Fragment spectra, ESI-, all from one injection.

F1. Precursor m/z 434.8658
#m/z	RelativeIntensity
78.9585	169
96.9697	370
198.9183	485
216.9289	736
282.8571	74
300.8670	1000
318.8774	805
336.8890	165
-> Likely inorganic or metal-containing ion.

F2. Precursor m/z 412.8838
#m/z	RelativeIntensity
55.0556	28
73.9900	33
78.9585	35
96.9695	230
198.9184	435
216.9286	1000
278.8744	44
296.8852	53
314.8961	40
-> Likely inorganic or metal-containing ion.

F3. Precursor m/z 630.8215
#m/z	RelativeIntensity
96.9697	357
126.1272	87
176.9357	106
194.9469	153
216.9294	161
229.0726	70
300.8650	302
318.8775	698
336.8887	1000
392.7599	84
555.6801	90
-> Likely inorganic or metal-containing ion.

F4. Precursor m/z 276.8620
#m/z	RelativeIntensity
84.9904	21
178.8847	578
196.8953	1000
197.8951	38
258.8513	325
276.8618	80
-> Likely inorganic or metal-containing ion.

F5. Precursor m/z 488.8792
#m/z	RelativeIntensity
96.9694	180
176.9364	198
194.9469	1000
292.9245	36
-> Likely inorganic or metal-containing ion.

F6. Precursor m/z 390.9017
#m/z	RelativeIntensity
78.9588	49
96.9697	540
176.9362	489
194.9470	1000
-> Likely inorganic or metal-containing ion.

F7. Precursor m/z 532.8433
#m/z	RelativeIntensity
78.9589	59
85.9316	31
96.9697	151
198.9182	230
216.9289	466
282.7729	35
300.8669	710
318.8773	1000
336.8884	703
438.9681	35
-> Likely inorganic or metal-containing ion.

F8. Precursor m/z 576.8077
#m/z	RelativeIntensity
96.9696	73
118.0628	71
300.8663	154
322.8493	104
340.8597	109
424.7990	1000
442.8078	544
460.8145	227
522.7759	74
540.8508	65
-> Likely inorganic or metal-containing ion.

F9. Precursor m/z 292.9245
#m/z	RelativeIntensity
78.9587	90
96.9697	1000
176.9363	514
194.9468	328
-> Likely inorganic or metal-containing ion.

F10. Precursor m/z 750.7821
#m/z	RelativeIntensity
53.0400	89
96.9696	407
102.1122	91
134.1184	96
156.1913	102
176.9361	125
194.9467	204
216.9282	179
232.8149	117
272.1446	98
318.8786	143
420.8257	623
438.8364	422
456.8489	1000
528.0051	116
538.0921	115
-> No confident formula. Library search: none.

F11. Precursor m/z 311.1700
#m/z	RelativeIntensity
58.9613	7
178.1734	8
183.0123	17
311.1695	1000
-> [M-H]- of C17H28O3S; probably C11-LAS, CCCCCCC(CCCC)c1ccc(S(=O)(=O)O)cc1 or a near isomer.
Possible structures for C17H28O3S [M-H]- (probability): 0.35 C11-LAS, CCCCCCC(CCCC)c1ccc(S(=O)(=O)O)cc1; 0.11 4-undecan-3-ylbenzenesulfonic acid, CCCCCCCCC(CC)c1ccc(S(=O)(=O)O)cc1; 0.06 4-undecylbenzenesulfonic acid, CCCCCCCCCCCc1ccc(S(=O)(=O)O)cc1; 0.48 not listed
Peak formulas, by exact mass: 311.1695 C17H27O3S- precursor; 183.0123 C8H7O3S-

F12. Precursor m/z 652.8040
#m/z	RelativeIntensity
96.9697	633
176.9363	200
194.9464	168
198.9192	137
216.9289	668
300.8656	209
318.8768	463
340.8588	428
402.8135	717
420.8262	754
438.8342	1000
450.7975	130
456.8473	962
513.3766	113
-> Likely inorganic or metal-containing ion.

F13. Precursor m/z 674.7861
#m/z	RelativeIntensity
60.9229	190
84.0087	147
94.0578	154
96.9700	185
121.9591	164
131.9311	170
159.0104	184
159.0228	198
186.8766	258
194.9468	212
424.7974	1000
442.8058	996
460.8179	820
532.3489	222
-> Likely inorganic or metal-containing ion.

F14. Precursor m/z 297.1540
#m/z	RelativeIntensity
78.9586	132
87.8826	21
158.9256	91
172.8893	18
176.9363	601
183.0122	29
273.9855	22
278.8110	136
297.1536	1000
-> Likely inorganic or metal-containing ion.

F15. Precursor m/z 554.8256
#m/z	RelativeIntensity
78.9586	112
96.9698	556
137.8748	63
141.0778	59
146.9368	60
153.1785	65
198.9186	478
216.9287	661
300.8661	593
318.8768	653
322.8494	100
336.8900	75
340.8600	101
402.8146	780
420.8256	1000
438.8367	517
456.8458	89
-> Likely inorganic or metal-containing ion.

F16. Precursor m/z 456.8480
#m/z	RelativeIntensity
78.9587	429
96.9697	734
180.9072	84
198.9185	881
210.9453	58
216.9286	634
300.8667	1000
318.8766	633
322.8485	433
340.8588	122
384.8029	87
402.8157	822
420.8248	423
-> Likely inorganic or metal-containing ion.

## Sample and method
Sample origin: Homo sapiens
Mass spectrometer: Thermo Q Exactive Orbitrap
Run details: material: LNCaP AI cells; extract: butanol-methanol (1:1); method: negative polarity, reversed-phase C18; strain: LNCaP AI; chromatography: Reversed phase; Acquity CSH C18 (100 x 2.1mm, 1.7um)
Dataset: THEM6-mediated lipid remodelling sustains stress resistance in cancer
